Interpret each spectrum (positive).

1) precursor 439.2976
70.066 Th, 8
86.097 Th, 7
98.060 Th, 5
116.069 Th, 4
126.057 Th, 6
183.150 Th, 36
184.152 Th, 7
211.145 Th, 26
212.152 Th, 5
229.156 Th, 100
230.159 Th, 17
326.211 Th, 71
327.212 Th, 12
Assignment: Tentative composition C22H39N4O5+. A better scan would help confirm this. RT 151 s.
Peak assignments: 70.066: C4H8N+; 86.097: C5H12N+; 98.060: C5H8NO+; 183.150: C10H19N2O+; 211.145: C11H19N2O2+; 229.156: C11H21N2O3+

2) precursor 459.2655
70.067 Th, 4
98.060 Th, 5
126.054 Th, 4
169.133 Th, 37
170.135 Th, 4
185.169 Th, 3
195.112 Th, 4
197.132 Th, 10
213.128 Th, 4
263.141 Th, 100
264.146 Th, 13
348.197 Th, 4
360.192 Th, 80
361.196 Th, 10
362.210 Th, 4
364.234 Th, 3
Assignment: Tentative composition C24H35N4O5+. A better scan would help confirm this. RT 151 s.
Ranked candidates for C24H34N4O5 [M+H]+: CC(C)C(N)C(=O)N1CCCC1C(=O)N1CCCC1C(=O)NC(Cc1ccccc1)C(=O)O (in silico): 0.08; CC(C)C(NC(=O)C1CCCN1)C(=O)N1CCCC1C(=O)NC(Cc1ccccc1)C(=O)O (in silico): 0.04; none of these: 0.88
Peak assignments: 98.060: C5H8NO+; 126.054: C6H8NO2+; 169.133: C9H17N2O+; 195.112: C10H15N2O2+; 197.132: C15H17+; 213.128: C15H17O+; 360.192: C19H26N3O4+ (C5H9NO lost)

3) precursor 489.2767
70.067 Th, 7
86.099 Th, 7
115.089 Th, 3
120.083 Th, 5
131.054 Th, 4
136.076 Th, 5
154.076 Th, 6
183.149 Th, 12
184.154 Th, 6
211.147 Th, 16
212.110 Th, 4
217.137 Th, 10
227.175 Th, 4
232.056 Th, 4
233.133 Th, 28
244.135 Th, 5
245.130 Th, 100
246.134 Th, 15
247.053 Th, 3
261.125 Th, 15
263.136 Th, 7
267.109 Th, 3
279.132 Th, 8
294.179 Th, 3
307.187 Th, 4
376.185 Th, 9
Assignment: [M+H]+ of C25H36N4O6; a weak lead is CC(C)CC(N)C(=O)N1CCCC1C(=O)NC(Cc1ccc(O)cc1)C(=O)N1CCCC1C(=O)O or something close to it. A better scan would help confirm this. RT 152 s.
Ranked candidates for C25H36N4O6 [M+H]+: CC(C)CC(N)C(=O)N1CCCC1C(=O)NC(Cc1ccc(O)cc1)C(=O)N1CCCC1C(=O)O: 0.24; CCC(C)C(N)C(=O)N1CCCC1C(=O)NC(Cc1ccc(O)cc1)C(=O)N1CCCC1C(=O)O (in silico): 0.04; none of these: 0.72
Peak assignments: 136.076: C8H10NO+; 183.149: C10H19N2O+; 211.147: C16H19+; 233.133: C18H17+; 244.135: C15H18NO2+; 376.185: C19H26N3O5+

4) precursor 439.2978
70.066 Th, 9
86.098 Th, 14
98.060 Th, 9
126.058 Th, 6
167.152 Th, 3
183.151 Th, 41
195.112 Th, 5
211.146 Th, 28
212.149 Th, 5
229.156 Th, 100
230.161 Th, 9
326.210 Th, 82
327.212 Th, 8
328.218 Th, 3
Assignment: Likely formula C22H38N4O5 ([M+H]+, ion C22H39N4O5+). A better scan would help confirm this. RT 153 s.
Peak assignments: 70.066: C4H8N+; 86.098: C5H12N+; 98.060: C5H8NO+; 183.151: C10H19N2O+; 195.112: C10H15N2O2+

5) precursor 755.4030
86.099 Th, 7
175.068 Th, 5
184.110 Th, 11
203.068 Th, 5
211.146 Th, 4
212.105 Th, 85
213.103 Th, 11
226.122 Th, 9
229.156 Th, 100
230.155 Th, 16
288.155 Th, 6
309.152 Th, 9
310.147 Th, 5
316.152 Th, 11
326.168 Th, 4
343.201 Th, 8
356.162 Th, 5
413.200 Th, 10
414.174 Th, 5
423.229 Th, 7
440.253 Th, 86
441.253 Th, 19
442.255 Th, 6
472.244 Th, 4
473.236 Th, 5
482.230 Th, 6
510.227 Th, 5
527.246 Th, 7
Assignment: Likely formula C33H54N8O12 ([M+H]+, ion C33H55N8O12+). RT 154 s.
Peak assignments: 226.122: C15H16NO+; 230.155: C15H20NO+

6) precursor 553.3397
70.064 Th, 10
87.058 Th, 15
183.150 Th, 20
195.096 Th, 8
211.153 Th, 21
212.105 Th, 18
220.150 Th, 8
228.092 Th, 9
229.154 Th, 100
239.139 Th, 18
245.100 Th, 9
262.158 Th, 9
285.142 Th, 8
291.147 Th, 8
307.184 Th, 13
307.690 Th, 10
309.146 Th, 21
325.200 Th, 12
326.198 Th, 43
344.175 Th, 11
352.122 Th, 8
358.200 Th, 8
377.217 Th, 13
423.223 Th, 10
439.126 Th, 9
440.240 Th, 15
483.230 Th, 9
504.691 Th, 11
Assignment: Likely formula C26H44N6O7 ([M+H]+, ion C26H45N6O7+). A better scan would help confirm this. RT 154 s.
Peak assignments: 70.064: C4H8N+; 183.150: C10H19N2O+; 229.154: C11H21N2O3+; 239.139: C12H19N2O3+; 309.146: C15H21N2O5+; 326.198: C17H28NO5+; 352.122: C14H18N5O6+; 440.240: C21H34N3O7+

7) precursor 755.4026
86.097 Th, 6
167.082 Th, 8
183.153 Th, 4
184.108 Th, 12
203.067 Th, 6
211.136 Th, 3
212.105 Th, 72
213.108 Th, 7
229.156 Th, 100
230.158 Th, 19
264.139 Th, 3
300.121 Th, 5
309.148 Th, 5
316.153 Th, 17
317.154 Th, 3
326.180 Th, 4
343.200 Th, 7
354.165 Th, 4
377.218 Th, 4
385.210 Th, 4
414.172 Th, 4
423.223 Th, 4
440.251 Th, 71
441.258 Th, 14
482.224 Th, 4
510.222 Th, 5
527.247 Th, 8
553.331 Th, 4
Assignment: Likely formula C33H54N8O12 ([M+H]+, ion C33H55N8O12+). A better scan would help confirm this. RT 155 s.
Peak assignments: 86.097: C5H12N+; 167.082: C8H11N2O2+; 184.108: C8H14N3O2+; 229.156: C11H21N2O3+; 510.222: C22H32N5O9+

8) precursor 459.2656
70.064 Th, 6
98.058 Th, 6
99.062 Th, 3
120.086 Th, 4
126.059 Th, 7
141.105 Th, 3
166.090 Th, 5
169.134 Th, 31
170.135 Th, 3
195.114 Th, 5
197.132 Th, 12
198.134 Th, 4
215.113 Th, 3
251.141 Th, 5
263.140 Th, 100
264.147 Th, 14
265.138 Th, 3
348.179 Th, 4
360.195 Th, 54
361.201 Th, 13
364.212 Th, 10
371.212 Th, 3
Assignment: Tentative composition C24H35N4O5+. A better scan would help confirm this. RT 157 s.
Ranked candidates for C24H34N4O5 [M+H]+: CC(C)C(N)C(=O)N1CCCC1C(=O)N1CCCC1C(=O)NC(Cc1ccccc1)C(=O)O (in silico): 0.08; CC(C)C(NC(=O)C1CCCN1)C(=O)N1CCCC1C(=O)NC(Cc1ccccc1)C(=O)O (in silico): 0.04; CC(C)C(N)C(=O)N1CCCC1C(=O)NC(Cc1ccccc1)C(=O)N1CCCC1C(=O)O (in silico): 0.03; none of these: 0.85
Peak assignments: 70.064: C4H8N+; 169.134: C9H17N2O+; 195.114: C10H15N2O2+; 197.132: C15H17+; 364.212: C20H30NO5+ (C4H5N3 lost)

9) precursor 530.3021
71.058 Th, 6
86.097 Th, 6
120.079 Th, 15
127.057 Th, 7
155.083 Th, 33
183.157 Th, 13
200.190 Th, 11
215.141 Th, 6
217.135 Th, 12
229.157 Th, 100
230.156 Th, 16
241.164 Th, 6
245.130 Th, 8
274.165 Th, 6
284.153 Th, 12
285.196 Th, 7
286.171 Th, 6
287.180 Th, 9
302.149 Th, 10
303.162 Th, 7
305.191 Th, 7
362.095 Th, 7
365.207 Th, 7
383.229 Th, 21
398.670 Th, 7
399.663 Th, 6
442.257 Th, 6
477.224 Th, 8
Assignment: [M+H]+ of C27H39N5O6; a weak lead is CCC(C)C(NC(=O)C1CCCN1C(=O)CNC(=O)C1CCCN1C(=O)C(N)Cc1ccccc1)C(=O)O or something close to it. A better scan would help confirm this. RT 158 s.
Ranked candidates for C27H39N5O6 [M+H]+: CCC(C)C(NC(=O)C1CCCN1C(=O)CNC(=O)C1CCCN1C(=O)C(N)Cc1ccccc1)C(=O)O: 0.29; CC(C)CC(NC(=O)C1CCCN1C(=O)CNC(=O)C1CCCN1C(=O)C(N)Cc1ccccc1)C(=O)O (in silico): 0.07; CCC(C)C(NC(=O)C1CCCN1C(=O)C(Cc1ccccc1)NC(=O)C1CCCN1C(=O)CN)C(=O)O: 0.03; none of these: 0.61
Peak assignments: 86.097: C5H12N+; 155.083: C7H11N2O2+; 217.135: C13H17N2O+; 229.157: C16H21O+; 230.156: C15H20NO+; 241.164: C11H21N4O2+; 284.153: C15H18N5O+; 285.196: C18H25N2O+; 286.171: C8H24N5O6+; 287.180: C22H23+; 305.191: C22H25O+; 365.207: C19H29N2O5+

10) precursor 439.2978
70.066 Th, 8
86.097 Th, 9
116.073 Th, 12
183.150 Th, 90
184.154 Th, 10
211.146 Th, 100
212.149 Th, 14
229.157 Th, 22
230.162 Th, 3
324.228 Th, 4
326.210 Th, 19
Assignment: Likely formula C22H38N4O5 ([M+H]+, ion C22H39N4O5+). A better scan would help confirm this. RT 160 s.
Peak assignments: 70.066: C4H8N+; 86.097: C5H12N+; 183.150: C10H19N2O+

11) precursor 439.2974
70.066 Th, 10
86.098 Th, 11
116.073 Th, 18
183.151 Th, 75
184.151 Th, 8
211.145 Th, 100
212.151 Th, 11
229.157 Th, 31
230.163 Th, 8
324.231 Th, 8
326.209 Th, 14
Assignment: Tentative composition C22H39N4O5+. A better scan would help confirm this. RT 162 s.
Ranked candidates for C22H38N4O5 [M+H]+: CCC(C)C(N)C(=O)N1CCCC1C(=O)NC(CC(C)C)C(=O)N1CCCC1C(=O)O (in silico): 0.05; CC(C)CC(N)C(=O)N1CCCC1C(=O)NC(CC(C)C)C(=O)N1CCCC1C(=O)O (in silico): 0.04; CCC(C)C(NC(=O)C1CCCN1C(=O)C(N)CC(C)C)C(=O)N1CCCC1C(=O)O (in silico): 0.03; none of these: 0.88
Peak assignments: 70.066: C4H8N+; 86.098: C5H12N+; 183.151: C10H19N2O+; 211.145: C11H19N2O2+

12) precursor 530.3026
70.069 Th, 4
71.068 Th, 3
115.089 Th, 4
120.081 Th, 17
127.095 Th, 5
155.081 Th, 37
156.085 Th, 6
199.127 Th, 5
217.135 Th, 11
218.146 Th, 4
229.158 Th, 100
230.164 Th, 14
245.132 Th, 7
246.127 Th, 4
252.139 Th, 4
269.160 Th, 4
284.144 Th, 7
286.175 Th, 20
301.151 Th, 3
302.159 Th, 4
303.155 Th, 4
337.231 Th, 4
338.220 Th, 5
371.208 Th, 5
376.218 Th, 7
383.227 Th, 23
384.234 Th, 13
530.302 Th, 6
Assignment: [M+H]+ of C27H39N5O6; a weak lead is CCC(C)C(NC(=O)C1CCCN1C(=O)CNC(=O)C1CCCN1C(=O)C(N)Cc1ccccc1)C(=O)O or something close to it. RT 162 s.
Ranked candidates for C27H39N5O6 [M+H]+: CCC(C)C(NC(=O)C1CCCN1C(=O)CNC(=O)C1CCCN1C(=O)C(N)Cc1ccccc1)C(=O)O: 0.36; CC(C)CC(NC(=O)C1CCCN1C(=O)CNC(=O)C1CCCN1C(=O)C(N)Cc1ccccc1)C(=O)O (in silico): 0.08; CCC(C)C(NC(=O)C1CCCN1C(=O)C(Cc1ccccc1)NC(=O)C1CCCN1C(=O)CN)C(=O)O: 0.04; none of these: 0.52
Peak assignments: 120.081: C8H10N+; 155.081: C7H11N2O2+; 217.135: C13H17N2O+; 229.158: C16H21O+; 245.132: C19H17+; 252.139: C17H18NO+; 269.160: C12H21N4O3+; 284.144: C21H18N+; 303.155: C13H23N2O6+; 376.218: C15H30N5O6+; 384.234: C20H34NO6+; 530.302: precursor

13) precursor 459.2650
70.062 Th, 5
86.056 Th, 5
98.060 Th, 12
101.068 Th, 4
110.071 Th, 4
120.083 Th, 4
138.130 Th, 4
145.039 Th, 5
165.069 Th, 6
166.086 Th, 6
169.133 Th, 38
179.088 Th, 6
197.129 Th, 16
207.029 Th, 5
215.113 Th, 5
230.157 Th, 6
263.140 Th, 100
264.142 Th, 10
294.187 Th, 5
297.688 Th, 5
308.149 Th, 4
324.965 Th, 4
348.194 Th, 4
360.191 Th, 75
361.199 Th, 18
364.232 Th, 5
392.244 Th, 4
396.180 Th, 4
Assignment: Likely formula C24H34N4O5 ([M+H]+, ion C24H35N4O5+). A better scan would help confirm this. RT 162 s.
Ranked candidates for C24H34N4O5 [M+H]+: CC(C)C(N)C(=O)N1CCCC1C(=O)N1CCCC1C(=O)NC(Cc1ccccc1)C(=O)O (in silico): 0.08; CC(C)C(N)C(=O)N1CCCC1C(=O)NC(Cc1ccccc1)C(=O)N1CCCC1C(=O)O (in silico): 0.03; CC(C)C(NC(=O)C1CCCN1)C(=O)N1CCCC1C(=O)NC(Cc1ccccc1)C(=O)O (in silico): 0.03; none of these: 0.86
Peak assignments: 98.060: C5H8NO+; 110.071: C5H8N3+; 145.039: C8H5N2O+; 165.069: C13H9+; 166.086: C9H12NO2+; 169.133: C9H17N2O+; 197.129: C10H17N2O2+; 215.113: C8H15N4O3+; 294.187: C20H24NO+; 308.149: C16H22NO5+; 360.191: C19H26N3O4+ (C5H9NO lost); 392.244: C22H34NO5+ (C2HN3 lost)

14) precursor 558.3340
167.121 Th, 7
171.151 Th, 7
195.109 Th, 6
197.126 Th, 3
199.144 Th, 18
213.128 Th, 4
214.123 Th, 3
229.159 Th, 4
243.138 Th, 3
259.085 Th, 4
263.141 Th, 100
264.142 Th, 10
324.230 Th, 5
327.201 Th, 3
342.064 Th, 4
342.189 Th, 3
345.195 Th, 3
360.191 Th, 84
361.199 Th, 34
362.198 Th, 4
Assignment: Likely CC(C)C(N)C(=O)NC(C(=O)N1CCCC1C(=O)N1CCCC1C(=O)NC(Cc1ccccc1)C(=O)O)C(C)C or a close isomer (C29H43N5O6, [M+H]+). Class: Polypeptides. A better scan would help confirm this. RT 162 s.
Ranked candidates for C29H43N5O6 [M+H]+: CC(C)C(N)C(=O)NC(C(=O)N1CCCC1C(=O)N1CCCC1C(=O)NC(Cc1ccccc1)C(=O)O)C(C)C: 0.74; none of these: 0.26
Peak assignments: 195.109: C5H15N4O4+; 199.144: C10H19N2O2+; 213.128: C15H17O+; 229.159: C16H21O+; 361.199: C21H29O5+

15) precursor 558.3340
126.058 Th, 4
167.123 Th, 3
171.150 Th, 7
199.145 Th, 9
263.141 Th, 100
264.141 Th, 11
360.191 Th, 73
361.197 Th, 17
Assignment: Likely CC(C)C(N)C(=O)NC(C(=O)N1CCCC1C(=O)N1CCCC1C(=O)NC(Cc1ccccc1)C(=O)O)C(C)C or a close isomer (C29H43N5O6, [M+H]+). Class: Polypeptides. RT 166 s.
Ranked candidates for C29H43N5O6 [M+H]+: CC(C)C(N)C(=O)NC(C(=O)N1CCCC1C(=O)N1CCCC1C(=O)NC(Cc1ccccc1)C(=O)O)C(C)C: 0.76; none of these: 0.24
Peak assignments: 171.150: C9H19N2O+; 199.145: C10H19N2O2+

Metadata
Sample origin: Pseudomonas aeruginosa
Mass spectrometer: microTOF LC
Run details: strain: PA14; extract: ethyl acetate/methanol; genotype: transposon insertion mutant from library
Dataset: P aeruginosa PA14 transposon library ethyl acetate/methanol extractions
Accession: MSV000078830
